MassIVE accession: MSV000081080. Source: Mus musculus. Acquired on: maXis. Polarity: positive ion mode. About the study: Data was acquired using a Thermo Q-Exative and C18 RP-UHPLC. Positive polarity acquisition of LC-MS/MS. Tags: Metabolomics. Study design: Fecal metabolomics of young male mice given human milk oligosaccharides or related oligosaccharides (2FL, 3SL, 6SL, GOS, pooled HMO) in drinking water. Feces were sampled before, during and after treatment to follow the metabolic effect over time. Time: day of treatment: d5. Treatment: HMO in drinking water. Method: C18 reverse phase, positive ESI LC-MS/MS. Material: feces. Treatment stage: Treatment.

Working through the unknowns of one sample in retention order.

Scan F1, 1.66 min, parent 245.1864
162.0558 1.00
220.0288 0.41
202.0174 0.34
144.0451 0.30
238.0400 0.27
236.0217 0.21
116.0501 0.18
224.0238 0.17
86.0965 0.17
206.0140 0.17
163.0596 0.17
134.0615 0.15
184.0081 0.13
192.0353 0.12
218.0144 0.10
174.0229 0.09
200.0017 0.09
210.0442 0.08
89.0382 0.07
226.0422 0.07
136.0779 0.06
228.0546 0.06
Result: By mass alone: 86.0965 C5H12N+. Formula: undetermined. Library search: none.

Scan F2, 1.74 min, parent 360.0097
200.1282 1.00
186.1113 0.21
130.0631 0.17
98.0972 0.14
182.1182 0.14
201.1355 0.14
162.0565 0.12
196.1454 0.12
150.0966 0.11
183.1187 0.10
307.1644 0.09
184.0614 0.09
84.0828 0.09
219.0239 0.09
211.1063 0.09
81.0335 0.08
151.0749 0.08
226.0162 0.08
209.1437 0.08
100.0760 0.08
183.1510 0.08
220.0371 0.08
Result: By mass alone: 98.0972 C6H12N+. Formula: undetermined. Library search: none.

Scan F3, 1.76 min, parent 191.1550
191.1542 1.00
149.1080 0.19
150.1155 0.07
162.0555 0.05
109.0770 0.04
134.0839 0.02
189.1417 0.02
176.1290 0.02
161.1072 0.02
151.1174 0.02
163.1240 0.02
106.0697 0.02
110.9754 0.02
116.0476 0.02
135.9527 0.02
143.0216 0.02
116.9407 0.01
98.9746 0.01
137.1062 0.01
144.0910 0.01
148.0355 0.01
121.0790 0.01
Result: Ion C12H19N2+, likely [M+H]+ of C12H18N2; structure open. A better scan would help confirm this. (p = 0.75).
Peaks:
m/z 109.0770 C6H9N2+ loss of C6H10
m/z 134.0839 C8H10N2+•
m/z 149.1080 C9H13N2+ loss of C3H6
m/z 150.1155 C9H14N2+•
m/z 161.1072 C10H13N2+ loss of C2H6
m/z 163.1240 C10H15N2+ loss of C2H4
m/z 191.1542 C12H19N2+ precursor
Candidates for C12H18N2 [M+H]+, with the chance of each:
4-hex-5-en-2-yl-3,6-dimethylpyridazine, C=CCCC(C)c1cc(C)nnc1C: 10%
4-(azepan-1-yl)aniline, Nc1ccc(N2CCCCCC2)cc1: 9%
3,3,7-trimethyl-1,2-dihydroindene-4,6-diamine, Cc1c(N)cc(N)c2c1CCC2(C)C: 6%
something else: 75%

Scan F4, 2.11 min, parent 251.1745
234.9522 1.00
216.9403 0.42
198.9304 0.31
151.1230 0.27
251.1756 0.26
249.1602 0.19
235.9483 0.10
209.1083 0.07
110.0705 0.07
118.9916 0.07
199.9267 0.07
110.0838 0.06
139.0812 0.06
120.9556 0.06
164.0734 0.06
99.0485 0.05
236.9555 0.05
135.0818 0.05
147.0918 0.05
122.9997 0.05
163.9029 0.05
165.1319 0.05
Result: By mass alone: 151.1230 C9H15N2+, 147.0918 C9H11N2+. Formula: undetermined. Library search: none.

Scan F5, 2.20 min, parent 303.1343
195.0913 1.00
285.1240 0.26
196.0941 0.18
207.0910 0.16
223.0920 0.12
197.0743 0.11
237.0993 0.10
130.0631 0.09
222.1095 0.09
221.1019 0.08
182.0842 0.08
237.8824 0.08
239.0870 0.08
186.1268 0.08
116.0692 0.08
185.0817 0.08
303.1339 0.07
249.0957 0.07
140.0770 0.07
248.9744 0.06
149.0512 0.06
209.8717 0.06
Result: Ion C16H19N2O4+, likely [M+H]+ of C16H18N2O4; structure open. (p = 0.79).
Peaks:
m/z 185.0817 C9H13O4+
m/z 195.0913 C13H11N2+
m/z 207.0910 C14H11N2+ loss of C2H8O4
m/z 285.1240 C16H17N2O3+ loss of H2O
m/z 303.1339 C16H19N2O4+ precursor
Candidates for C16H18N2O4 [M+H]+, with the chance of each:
Aspergillspin B, OCC(O)C(O)CC(O)c1nccc2c1[nH]c1ccccc12: 39%
CC(O)C(=O)Nc1c2c(nc3ccccc13)CC(O)CC2O (in silico): 3%
something else: 58%

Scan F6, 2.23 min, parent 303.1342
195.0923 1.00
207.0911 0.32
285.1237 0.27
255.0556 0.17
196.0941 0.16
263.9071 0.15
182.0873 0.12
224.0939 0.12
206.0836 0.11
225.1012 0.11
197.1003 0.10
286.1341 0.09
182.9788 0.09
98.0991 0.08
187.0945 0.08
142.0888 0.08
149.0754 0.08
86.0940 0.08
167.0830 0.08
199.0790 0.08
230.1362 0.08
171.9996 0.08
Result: Ion C16H19N2O4+, likely [M+H]+ of C16H18N2O4; structure open. (p = 0.78).
Peaks:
m/z 167.0830 C8H11N2O2+
m/z 195.0923 C13H11N2+
m/z 206.0836 C14H10N2+•
m/z 207.0911 C14H11N2+ loss of C2H8O4
m/z 224.0939 C14H12N2O+•
m/z 225.1012 C11H15NO4+•
m/z 285.1237 C16H17N2O3+ loss of H2O

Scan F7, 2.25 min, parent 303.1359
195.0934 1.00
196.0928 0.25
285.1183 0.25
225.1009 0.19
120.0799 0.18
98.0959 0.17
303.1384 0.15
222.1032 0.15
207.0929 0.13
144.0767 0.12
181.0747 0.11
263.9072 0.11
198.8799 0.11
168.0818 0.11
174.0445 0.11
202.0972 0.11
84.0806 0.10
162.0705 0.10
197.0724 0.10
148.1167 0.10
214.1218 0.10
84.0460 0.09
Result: Ion C16H19N2O4+, likely [M+H]+ of C16H18N2O4; structure open. A better scan would help confirm this. (p = 0.72).
Peaks:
m/z 84.0806 C5H10N+
m/z 98.0959 C6H12N+
m/z 168.0818 C12H10N+
m/z 181.0747 C9H11NO3+•
m/z 195.0934 C13H11N2+
m/z 197.0724 C12H9N2O+
m/z 207.0929 C14H11N2+ loss of C2H8O4
m/z 214.1218 C14H16NO+ loss of C2H3NO3
m/z 225.1009 C11H15NO4+•
m/z 303.1384 C16H19N2O4+ precursor

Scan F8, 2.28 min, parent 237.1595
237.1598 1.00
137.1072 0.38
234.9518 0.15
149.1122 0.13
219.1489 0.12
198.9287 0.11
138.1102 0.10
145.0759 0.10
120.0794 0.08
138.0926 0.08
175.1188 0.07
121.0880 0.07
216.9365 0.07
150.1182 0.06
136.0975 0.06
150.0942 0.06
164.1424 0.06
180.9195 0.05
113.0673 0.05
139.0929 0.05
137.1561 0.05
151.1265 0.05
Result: Ion C13H21N2O2+, likely [M+H]+ of C13H20N2O2; structure open.

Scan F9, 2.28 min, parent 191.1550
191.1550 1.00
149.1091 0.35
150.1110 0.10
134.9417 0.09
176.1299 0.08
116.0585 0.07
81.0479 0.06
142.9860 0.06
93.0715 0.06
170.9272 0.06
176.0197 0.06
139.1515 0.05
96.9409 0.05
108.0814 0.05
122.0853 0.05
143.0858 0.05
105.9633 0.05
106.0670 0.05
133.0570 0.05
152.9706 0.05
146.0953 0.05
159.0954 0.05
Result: Best ion formula, uncertain: C12H19N2+. A better scan would help confirm this.

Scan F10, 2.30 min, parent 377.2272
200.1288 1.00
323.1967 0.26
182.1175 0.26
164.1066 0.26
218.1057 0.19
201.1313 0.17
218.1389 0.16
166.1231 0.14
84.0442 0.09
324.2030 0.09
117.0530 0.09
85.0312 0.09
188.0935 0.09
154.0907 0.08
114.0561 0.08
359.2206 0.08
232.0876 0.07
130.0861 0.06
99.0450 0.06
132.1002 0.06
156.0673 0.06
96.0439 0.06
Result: Ion C17H33N2O7+, likely [M+H]+ of C17H32N2O7; structure open. A better scan would help confirm this. (p = 0.75).
Peaks:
m/z 84.0442 C4H6NO+
m/z 96.0439 C5H6NO+
m/z 99.0450 C5H7O2+
m/z 114.0561 C5H8NO2+
m/z 130.0861 C6H12NO2+
m/z 164.1066 C10H14NO+
m/z 166.1231 C10H16NO+
m/z 182.1175 C10H16NO2+
m/z 188.0935 C8H14NO4+
m/z 200.1288 C10H18NO3+
m/z 218.1389 C10H20NO4+
m/z 323.1967 C17H27N2O4+ loss of 3 H2O
m/z 359.2206 C17H31N2O6+ loss of H2O

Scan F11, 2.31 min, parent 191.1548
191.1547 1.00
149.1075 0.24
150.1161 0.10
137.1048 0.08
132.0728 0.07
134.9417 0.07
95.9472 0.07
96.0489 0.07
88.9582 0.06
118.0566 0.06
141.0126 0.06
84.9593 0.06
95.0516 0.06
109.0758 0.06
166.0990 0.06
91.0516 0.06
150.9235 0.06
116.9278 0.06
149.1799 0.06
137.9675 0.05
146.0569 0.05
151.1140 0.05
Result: Best ion formula, uncertain: C12H19N2+. A better scan would help confirm this.

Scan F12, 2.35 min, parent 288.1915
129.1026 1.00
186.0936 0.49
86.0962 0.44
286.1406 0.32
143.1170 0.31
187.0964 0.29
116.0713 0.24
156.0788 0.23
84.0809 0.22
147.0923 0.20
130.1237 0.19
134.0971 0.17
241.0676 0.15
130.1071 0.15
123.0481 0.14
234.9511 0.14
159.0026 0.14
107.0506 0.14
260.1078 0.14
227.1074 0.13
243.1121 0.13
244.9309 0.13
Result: Composition C13H26N3O4+; not identified further. A better scan would help confirm this.

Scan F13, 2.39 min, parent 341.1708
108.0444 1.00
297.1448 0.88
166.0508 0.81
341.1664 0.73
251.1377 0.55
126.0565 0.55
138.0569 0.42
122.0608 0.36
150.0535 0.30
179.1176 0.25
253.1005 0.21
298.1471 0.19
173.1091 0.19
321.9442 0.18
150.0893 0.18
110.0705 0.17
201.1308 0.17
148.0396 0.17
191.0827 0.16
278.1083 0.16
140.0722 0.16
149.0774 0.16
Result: Neutral losses: C6H10O5 to 179.1176. By mass alone: 122.0608 C7H8NO+. Formula: undetermined. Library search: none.

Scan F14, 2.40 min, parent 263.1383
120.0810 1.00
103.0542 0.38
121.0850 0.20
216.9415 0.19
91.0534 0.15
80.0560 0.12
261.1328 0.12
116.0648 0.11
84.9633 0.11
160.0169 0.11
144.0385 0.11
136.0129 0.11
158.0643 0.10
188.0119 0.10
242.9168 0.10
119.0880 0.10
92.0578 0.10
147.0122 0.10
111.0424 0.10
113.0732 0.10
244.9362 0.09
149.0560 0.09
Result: Ion C14H19N2O3+, likely [M+H]+ of C14H18N2O3; structure open. Likely class: Carboxylic acids and derivatives. (p = 0.80).
Peaks:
m/z 91.0534 C7H7+
m/z 103.0542 C8H7+
m/z 120.0810 C8H10N+

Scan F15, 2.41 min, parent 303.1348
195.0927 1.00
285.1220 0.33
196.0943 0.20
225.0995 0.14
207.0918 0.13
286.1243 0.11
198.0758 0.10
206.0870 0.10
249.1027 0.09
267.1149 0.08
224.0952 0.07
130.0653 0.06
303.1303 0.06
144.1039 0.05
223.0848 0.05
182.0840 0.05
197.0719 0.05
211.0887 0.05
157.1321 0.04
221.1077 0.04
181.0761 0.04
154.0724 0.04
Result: [M+H]+ of C16H18N2O4; best candidate, uncertain: Aspergillspin B, OCC(O)C(O)CC(O)c1nccc2c1[nH]c1ccccc12. (p = 0.59).
Peaks:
m/z 130.0653 C9H8N+
m/z 195.0927 C13H11N2+
m/z 197.0719 C12H9N2O+
m/z 198.0758 C9H12NO4+
m/z 207.0918 C14H11N2+ loss of C2H8O4
m/z 221.1077 C15H13N2+ loss of CH6O4
m/z 225.0995 C11H15NO4+•
m/z 249.1027 C16H13N2O+ loss of 3 H2O
m/z 267.1149 C16H15N2O2+ loss of 2 H2O
Candidates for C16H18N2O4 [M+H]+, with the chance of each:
Aspergillspin B, OCC(O)C(O)CC(O)c1nccc2c1[nH]c1ccccc12: 59%
something else: 41%

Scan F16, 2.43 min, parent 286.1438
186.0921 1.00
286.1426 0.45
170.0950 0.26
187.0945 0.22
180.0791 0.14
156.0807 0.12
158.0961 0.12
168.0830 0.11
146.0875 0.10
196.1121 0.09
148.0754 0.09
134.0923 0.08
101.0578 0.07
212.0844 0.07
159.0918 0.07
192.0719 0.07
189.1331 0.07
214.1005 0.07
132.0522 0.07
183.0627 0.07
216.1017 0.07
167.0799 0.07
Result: Ion C17H20NO3+, likely [M+H]+ of C17H19NO3; structure open. (p = 0.86).
Peaks:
m/z 148.0754 C9H10NO+
m/z 156.0807 C11H10N+
m/z 158.0961 C11H12N+
m/z 180.0791 C10H12O3+•
m/z 186.0921 C12H12NO+
m/z 196.1121 C14H14N+ loss of C3H6O3
m/z 216.1017 C13H14NO2+ loss of C4H6O
m/z 286.1426 C17H20NO3+ precursor

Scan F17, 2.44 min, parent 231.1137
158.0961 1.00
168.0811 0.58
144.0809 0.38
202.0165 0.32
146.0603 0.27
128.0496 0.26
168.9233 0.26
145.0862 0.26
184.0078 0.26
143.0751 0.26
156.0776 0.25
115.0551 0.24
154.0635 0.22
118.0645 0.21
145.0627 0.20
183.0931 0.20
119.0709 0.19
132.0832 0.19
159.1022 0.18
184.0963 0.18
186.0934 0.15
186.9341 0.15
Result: Ion C13H15N2O2+, likely [M+H]+ of C13H14N2O2; structure open. Much of the strong signal is not assigned to this ion.

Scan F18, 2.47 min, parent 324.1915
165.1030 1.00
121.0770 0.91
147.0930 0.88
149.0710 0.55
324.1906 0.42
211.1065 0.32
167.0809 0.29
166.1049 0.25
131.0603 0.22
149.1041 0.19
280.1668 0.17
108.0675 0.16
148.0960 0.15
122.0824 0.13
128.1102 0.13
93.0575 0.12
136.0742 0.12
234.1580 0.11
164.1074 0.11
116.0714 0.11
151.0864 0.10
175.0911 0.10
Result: Ion C16H26N3O4+, likely [M+H]+ of C16H25N3O4; structure open. A better scan would help confirm this. (p = 0.74).
Peaks:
m/z 93.0575 C6H7N+•
m/z 108.0675 C6H8N2+•
m/z 116.0714 C5H10NO2+
m/z 121.0770 C7H9N2+
m/z 131.0603 C8H7N2+
m/z 147.0930 C9H11N2+
m/z 149.0710 C8H9N2O+
m/z 151.0864 C8H11N2O+
m/z 164.1074 C10H14NO+
m/z 165.1030 C9H13N2O+
m/z 167.0809 C8H11N2O2+
m/z 280.1668 C14H22N3O3+ loss of C2H4O
m/z 324.1906 C16H26N3O4+ precursor

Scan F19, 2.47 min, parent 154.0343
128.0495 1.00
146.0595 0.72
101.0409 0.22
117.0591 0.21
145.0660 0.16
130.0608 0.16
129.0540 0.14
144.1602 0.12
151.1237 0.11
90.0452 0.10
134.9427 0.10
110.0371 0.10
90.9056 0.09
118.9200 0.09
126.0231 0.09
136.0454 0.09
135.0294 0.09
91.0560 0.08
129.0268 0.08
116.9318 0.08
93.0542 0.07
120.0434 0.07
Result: Formula: undetermined. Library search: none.

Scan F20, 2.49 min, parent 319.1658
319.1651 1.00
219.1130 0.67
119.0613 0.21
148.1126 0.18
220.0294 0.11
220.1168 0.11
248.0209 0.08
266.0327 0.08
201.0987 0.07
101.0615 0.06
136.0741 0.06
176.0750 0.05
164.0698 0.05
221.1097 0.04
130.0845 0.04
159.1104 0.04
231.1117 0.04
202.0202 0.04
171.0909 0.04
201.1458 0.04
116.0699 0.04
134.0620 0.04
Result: Best ion formula, uncertain: C17H23N2O4+. (p = 0.55).
Peaks:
m/z 116.0699 C5H10NO2+
m/z 119.0613 C7H7N2+
m/z 148.1126 C10H14N+
m/z 219.1130 C12H15N2O2+
m/z 319.1651 C17H23N2O4+ precursor

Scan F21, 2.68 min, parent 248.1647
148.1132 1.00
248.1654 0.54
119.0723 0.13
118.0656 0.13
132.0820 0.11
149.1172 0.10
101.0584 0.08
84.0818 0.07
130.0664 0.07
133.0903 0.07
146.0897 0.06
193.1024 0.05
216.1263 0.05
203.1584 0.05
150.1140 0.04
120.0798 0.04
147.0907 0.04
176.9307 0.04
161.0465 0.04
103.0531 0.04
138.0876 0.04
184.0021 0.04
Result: Ion C15H22NO2+, likely [M+H]+ of C15H21NO2; structure open. A better scan would help confirm this. (p = 0.73).
Peaks:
m/z 84.0818 C5H10N+
m/z 118.0656 C8H8N+
m/z 119.0723 C8H9N+•
m/z 130.0664 C9H8N+
m/z 132.0820 C9H10N+
m/z 148.1132 C10H14N+
m/z 248.1654 C15H22NO2+ precursor

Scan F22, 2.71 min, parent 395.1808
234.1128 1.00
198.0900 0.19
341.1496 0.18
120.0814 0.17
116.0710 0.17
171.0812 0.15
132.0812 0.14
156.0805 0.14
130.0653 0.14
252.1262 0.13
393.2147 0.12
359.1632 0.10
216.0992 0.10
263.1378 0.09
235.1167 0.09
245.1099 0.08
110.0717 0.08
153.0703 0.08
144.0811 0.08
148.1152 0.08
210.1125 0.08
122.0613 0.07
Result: Neutral losses: 3 H2O to 341.1496. By mass alone: 156.0805 C11H10N+, 144.0811 C10H10N+, 132.0812 C9H10N+, 130.0653 C9H8N+, 122.0613 C7H8NO+, 120.0814 C8H10N+, 116.0710 C5H10NO2+. Formula: undetermined. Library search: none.
